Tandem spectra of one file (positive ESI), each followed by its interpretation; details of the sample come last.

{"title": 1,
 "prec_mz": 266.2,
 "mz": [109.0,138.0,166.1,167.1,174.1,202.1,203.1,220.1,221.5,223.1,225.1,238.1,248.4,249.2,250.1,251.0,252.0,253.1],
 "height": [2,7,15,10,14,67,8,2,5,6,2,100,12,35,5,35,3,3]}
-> Tentative composition C13H32NO4+. The call may need more than this one scan. Observed at 1288 s. Energy setting: 35.

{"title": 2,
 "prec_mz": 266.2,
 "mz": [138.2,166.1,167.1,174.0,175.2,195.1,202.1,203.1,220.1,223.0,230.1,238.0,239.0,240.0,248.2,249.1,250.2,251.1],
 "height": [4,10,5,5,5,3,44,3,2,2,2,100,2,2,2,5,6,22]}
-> Tentative composition C13H32NO4+. The call may need more than this one scan. Observed at 1426 s. Energy setting: 35.

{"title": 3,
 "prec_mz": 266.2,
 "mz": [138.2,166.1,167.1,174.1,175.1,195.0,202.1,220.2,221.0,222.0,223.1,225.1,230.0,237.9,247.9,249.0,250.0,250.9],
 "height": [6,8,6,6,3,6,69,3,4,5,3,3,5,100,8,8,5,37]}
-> Tentative composition C13H32NO4+. The call may need more than this one scan. Observed at 1434 s. Energy setting: 35.

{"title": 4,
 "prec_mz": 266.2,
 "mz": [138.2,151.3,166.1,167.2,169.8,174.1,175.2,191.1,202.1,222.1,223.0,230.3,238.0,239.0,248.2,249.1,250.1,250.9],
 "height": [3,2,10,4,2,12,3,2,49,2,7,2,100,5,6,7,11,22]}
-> Tentative composition C13H32NO4+. The call may need more than this one scan. Observed at 1447 s. Energy setting: 35.

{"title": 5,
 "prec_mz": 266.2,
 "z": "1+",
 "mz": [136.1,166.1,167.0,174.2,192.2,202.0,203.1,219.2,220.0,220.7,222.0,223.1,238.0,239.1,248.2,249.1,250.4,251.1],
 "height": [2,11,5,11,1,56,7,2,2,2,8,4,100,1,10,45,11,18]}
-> Tentative composition C13H32NO4+. The call may need more than this one scan. Observed at 1333 s. Energy setting: 35.

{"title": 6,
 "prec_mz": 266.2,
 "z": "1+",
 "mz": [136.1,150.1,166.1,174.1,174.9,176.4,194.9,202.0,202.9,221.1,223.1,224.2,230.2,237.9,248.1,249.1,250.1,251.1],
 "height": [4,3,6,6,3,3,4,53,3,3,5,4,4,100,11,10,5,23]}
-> Tentative composition C13H32NO4+. The call may need more than this one scan. Observed at 1322 s. Energy setting: 35.

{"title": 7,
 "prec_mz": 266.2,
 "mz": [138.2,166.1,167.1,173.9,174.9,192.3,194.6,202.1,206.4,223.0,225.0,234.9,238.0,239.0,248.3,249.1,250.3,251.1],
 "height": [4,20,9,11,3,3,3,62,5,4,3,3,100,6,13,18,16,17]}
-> Tentative composition C13H32NO4+. The call may need more than this one scan. Observed at 1294 s. Energy setting: 35.

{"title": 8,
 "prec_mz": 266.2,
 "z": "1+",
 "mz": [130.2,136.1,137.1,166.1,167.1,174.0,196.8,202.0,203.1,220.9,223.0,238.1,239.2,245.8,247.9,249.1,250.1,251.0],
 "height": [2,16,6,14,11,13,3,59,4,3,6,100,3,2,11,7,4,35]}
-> Tentative composition C13H32NO4+. The call may need more than this one scan. Observed at 1320 s. Energy setting: 35.

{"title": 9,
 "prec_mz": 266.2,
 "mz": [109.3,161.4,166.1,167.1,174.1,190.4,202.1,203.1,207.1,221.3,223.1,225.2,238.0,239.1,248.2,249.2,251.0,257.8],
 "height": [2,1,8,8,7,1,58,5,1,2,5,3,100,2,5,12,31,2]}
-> Tentative composition C13H32NO4+. The call may need more than this one scan. Observed at 1350 s. Energy setting: 35.

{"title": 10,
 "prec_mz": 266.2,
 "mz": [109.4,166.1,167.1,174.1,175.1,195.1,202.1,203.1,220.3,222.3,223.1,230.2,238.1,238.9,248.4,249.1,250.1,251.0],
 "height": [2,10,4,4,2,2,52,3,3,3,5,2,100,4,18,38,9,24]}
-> Tentative composition C13H32NO4+. The call may need more than this one scan. Observed at 1390 s. Energy setting: 35.

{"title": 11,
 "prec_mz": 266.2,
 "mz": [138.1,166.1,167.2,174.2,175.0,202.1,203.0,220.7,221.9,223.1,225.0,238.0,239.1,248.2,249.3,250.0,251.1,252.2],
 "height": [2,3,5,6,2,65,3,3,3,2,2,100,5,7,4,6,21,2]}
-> Tentative composition C13H32NO4+. The call may need more than this one scan. Observed at 1324 s. Energy setting: 35.

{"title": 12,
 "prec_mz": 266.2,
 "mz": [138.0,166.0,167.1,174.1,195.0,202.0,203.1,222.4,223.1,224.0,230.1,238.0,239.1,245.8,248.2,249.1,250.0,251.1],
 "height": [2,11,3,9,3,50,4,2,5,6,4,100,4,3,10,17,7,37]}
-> Tentative composition C13H32NO4+. The call may need more than this one scan. Observed at 1256 s. Energy setting: 35.

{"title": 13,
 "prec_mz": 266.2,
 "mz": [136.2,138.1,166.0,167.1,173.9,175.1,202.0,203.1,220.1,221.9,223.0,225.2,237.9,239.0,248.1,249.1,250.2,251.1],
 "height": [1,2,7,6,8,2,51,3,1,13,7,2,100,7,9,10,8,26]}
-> Tentative composition C13H32NO4+. The call may need more than this one scan. Observed at 1334 s. Energy setting: 35.

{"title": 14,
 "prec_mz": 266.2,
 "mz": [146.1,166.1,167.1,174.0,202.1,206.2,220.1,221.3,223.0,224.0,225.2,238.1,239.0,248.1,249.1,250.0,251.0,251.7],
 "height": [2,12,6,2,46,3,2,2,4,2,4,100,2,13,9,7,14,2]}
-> Tentative composition C13H32NO4+. The call may need more than this one scan. Observed at 1299 s. Energy setting: 35.

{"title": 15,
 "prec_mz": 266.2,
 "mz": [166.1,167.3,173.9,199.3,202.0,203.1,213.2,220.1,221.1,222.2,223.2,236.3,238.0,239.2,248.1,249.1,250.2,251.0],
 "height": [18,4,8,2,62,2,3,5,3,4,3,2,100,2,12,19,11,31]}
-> Tentative composition C13H32NO4+. The call may need more than this one scan. Observed at 1328 s. Energy setting: 35.

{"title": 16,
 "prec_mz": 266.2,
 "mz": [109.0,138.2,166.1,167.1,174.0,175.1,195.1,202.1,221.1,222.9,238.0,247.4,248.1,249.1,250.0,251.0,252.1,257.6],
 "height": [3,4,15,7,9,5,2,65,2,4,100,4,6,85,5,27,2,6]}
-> Tentative composition C13H32NO4+. The call may need more than this one scan. Observed at 1432 s. Energy setting: 35.

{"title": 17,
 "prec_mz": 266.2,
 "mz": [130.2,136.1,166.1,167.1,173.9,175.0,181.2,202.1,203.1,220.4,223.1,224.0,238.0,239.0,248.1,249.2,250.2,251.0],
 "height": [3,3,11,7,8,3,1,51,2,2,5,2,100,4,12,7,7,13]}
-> Tentative composition C13H32NO4+. The call may need more than this one scan. Observed at 1326 s. Energy setting: 35.

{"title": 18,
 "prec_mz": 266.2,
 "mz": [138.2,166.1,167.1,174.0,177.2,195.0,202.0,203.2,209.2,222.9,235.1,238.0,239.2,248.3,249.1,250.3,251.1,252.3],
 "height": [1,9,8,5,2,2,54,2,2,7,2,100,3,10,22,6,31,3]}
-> Tentative composition C13H32NO4+. The call may need more than this one scan. Observed at 1310 s. Energy setting: 35.

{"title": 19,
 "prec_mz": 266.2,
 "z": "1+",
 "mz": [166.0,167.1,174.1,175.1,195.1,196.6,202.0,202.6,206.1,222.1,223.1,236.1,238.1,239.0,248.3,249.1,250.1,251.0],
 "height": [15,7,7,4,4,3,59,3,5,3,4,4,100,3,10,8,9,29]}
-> Tentative composition C13H32NO4+. The call may need more than this one scan. Observed at 1340 s. Energy setting: 35.

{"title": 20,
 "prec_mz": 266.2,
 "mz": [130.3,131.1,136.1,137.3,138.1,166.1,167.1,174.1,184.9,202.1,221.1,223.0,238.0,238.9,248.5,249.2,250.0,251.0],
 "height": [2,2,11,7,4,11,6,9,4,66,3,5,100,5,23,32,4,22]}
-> Tentative composition C13H32NO4+. The call may need more than this one scan. Observed at 1316 s. Energy setting: 35.

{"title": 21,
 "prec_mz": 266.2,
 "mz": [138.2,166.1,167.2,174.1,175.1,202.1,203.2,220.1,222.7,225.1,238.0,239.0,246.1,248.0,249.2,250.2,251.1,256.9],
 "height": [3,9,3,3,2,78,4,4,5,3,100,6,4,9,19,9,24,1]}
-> Tentative composition C13H32NO4+. The call may need more than this one scan. Observed at 1302 s. Energy setting: 35.

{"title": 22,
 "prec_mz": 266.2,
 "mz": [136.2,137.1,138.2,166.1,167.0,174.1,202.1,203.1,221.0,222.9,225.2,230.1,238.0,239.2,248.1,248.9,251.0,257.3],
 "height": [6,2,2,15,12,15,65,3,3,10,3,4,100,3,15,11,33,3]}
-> Tentative composition C13H32NO4+. The call may need more than this one scan. Observed at 1313 s. Energy setting: 35.

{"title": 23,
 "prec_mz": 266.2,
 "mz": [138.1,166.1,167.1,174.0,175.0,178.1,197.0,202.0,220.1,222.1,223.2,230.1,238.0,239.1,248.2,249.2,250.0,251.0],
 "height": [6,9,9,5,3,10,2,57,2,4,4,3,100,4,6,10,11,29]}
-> Tentative composition C13H32NO4+. The call may need more than this one scan. Observed at 1283 s. Energy setting: 35.

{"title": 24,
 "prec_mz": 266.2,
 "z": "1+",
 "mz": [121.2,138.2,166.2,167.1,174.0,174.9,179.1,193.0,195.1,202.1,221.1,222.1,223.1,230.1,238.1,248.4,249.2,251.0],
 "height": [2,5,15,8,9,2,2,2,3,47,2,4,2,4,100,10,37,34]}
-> Tentative composition C13H32NO4+. The call may need more than this one scan. Observed at 1345 s. Energy setting: 35.

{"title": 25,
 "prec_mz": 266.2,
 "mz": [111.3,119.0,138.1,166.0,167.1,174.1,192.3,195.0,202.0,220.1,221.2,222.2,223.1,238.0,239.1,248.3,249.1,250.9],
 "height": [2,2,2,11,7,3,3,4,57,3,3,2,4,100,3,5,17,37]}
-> Tentative composition C13H32NO4+. The call may need more than this one scan. Observed at 1354 s. Energy setting: 35.

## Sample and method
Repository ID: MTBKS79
